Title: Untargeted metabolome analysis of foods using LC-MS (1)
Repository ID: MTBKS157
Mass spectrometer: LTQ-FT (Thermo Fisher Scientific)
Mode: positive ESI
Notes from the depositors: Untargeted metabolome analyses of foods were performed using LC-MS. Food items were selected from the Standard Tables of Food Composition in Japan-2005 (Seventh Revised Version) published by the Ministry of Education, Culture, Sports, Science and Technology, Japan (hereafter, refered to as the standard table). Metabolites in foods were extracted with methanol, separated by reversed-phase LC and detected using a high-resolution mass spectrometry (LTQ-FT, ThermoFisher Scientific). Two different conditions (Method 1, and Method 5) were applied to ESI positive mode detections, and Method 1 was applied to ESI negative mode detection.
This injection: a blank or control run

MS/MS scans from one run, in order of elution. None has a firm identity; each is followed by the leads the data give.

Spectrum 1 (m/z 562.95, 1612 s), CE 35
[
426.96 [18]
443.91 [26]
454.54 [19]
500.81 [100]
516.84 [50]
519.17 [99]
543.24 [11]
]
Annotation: Reads as inorganic or metal-containing ion.

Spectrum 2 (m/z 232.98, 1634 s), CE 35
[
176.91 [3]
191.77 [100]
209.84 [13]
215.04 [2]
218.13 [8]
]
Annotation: Reads as inorganic or metal-containing ion.

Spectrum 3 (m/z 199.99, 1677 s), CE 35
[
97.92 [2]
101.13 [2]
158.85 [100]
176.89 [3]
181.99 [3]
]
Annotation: Reads as inorganic or metal-containing ion. The spectrum may be mixed.

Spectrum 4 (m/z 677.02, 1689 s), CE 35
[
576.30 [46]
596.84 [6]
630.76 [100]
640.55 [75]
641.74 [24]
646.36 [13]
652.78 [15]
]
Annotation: Reads as inorganic or metal-containing ion.

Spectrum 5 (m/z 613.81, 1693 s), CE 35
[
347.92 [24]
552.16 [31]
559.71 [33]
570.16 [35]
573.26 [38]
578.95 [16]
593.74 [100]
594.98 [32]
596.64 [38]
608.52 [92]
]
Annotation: Reads as inorganic or metal-containing ion. The spectrum may be mixed.

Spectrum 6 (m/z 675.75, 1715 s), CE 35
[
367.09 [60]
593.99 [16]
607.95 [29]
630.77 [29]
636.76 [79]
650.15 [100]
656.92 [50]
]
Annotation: Reads as inorganic or metal-containing ion.

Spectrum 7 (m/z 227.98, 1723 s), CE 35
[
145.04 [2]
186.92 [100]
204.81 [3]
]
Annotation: Reads as inorganic or metal-containing ion.

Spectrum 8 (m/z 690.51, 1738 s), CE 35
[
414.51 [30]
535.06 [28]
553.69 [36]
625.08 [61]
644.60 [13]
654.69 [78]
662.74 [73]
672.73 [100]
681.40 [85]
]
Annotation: Reads as inorganic or metal-containing ion. The spectrum may be mixed.

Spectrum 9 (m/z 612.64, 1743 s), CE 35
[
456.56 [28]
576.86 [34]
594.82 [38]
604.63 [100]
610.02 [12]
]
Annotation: Reads as inorganic or metal-containing ion. The spectrum may be mixed.

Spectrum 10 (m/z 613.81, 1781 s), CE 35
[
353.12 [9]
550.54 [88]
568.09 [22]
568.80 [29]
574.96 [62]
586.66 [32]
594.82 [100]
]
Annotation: Reads as inorganic or metal-containing ion. The spectrum may be mixed.

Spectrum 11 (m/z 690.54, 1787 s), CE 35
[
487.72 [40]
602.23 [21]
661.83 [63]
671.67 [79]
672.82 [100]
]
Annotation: Reads as inorganic or metal-containing ion.

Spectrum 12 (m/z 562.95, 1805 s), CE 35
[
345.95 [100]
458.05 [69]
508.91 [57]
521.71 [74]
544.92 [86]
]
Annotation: Reads as inorganic or metal-containing ion.

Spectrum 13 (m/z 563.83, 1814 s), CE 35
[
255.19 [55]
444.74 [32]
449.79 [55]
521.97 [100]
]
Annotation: Reads as inorganic or metal-containing ion. The spectrum may be mixed.

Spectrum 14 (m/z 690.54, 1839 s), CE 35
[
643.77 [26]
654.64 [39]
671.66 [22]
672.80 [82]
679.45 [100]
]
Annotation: Reads as inorganic or metal-containing ion.

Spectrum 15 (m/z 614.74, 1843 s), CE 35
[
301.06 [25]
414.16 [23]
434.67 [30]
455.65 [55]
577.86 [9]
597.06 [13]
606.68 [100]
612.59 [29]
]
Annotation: Reads as inorganic or metal-containing ion.
